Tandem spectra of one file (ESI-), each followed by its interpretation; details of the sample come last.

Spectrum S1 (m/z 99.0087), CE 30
40.997;9
41.003;21 C2HO- (loss of C2H2O2)
41.999;52
43.019;15 C2H3O- (loss of C2O2)
55.019;20 C3H3O- (loss of CO2)
70.030;33
71.014;79 C3H3O2- (loss of CO)
72.993;34 C2HO3- (loss of C2H2)
99.009;100 C4H3O3- precursor
What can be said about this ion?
Likely formula C4H4O3 ([M-H]-, ion C4H3O3-). Estimated probability 0.87. The spectrum may be mixed. Retention time: 234 s.
Structure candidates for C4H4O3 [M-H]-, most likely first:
  4-hydroxy-2-oxobut-3-enal, O=CC(=O)C=CO (7%)
  oxolane-3,4-dione, O=C1COCC1=O (5%)
  2-hydroxyfuran-3-one, O=C1C=COC1O (5%)
  something else (83%)

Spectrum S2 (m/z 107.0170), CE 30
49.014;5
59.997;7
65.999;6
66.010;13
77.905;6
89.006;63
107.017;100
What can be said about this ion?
Losses from the precursor: H2O to 89.006. Candidate ion formulas, none certain: C3H7O2S- (37% of fragment height). If right, neutral C3H8O2S, [M-H]-. Retention time: 234 s.

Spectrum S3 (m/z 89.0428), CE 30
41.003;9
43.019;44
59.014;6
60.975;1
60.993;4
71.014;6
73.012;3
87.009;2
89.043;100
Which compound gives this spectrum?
Best ion formula, uncertain: C4H9S-. The spectrum may be mixed. Retention time: 234 s.

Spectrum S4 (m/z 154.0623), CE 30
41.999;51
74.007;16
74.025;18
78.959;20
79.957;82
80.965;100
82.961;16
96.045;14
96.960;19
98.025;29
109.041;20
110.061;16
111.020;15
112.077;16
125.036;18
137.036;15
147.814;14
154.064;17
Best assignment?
The ion is C6H8N3O2-. Some main peaks are unassigned, so the spectrum may be mixed. The spectrum may be mixed. Retention time: 233 s.

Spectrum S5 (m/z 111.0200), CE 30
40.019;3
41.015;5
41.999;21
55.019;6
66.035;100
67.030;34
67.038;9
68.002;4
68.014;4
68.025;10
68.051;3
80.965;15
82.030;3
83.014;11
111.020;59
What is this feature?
Likely formula C4H4N2O2 ([M-H]-, ion C4H3N2O2-). The spectrum may be mixed. Retention time: 234 s.

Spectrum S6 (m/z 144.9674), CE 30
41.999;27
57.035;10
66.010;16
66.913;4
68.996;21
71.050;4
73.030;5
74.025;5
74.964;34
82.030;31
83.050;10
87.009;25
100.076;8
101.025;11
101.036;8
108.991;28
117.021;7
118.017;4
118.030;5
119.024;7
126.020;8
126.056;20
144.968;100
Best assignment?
Likely formula C3H2ClF3O ([M-H]-, ion C3HClF3O-). Retention time: 234 s.

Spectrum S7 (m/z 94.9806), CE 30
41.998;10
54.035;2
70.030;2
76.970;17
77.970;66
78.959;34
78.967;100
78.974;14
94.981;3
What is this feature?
Likely inorganic or metal-containing ion. Estimated probability 0.80. Retention time: 233 s.

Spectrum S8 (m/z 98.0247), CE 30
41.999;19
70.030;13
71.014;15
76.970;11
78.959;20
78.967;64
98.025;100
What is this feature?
Best ion formula, uncertain: C4H4NO2-. Retention time: 234 s.

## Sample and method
MS platform: Thermo Orbitrap Exploris 120
Study design: Untargeted metabolomics of wild-type and CRISPR TIGAR-knockout HT-29 Cl.16E goblet-like colon cells grown in bicarbonate-free DMEM with dialyzed serum. The design compares knockout with wild type, three biological replicates each, to see effects on the pentose phosphate pathway.
Run type: pooled QC
Sample: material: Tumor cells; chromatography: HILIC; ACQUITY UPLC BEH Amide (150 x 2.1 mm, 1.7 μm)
Title: Comparative Untargeted Metabolomics of TIGAR-Knockout and Control HT29 CL.16E Cells
Accession: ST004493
